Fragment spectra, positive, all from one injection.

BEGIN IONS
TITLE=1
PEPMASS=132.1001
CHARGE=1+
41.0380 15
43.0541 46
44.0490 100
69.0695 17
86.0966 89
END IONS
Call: Losses from the precursor: C3H9NO2 to 41.0380. Low-mass fragments fit 86.0966 C5H12N+, 69.0695 C5H9+, 44.0490 C2H6N+, 43.0541 C3H7+, 41.0380 C3H5+. Commonly read as 86.0966 (leucine or isoleucine immonium), though other structures fit. Retention 1.4 min.

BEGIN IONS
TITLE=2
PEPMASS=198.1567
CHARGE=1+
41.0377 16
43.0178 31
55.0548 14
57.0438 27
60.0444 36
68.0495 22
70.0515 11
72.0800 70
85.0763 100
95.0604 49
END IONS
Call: Low-mass fragments fit 72.0800 C4H10N+, 60.0444 C2H6NO+. Retention 1.4 min.

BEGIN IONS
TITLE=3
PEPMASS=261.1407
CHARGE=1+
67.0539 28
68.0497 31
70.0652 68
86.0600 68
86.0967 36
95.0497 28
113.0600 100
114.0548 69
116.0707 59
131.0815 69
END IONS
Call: Low-mass fragments fit 86.0967 C5H12N+, 70.0652 C4H8N+, 68.0497 C4H6N+, 67.0539 C5H7+. Commonly read as 86.0967 (leucine or isoleucine immonium), 70.0652 (proline immonium), though other structures fit. Retention 1.3 min.

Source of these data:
Source: Penicillium atrosanguineum
Mass spectrometer: 6545 Q-TOF LC/MS
Preparation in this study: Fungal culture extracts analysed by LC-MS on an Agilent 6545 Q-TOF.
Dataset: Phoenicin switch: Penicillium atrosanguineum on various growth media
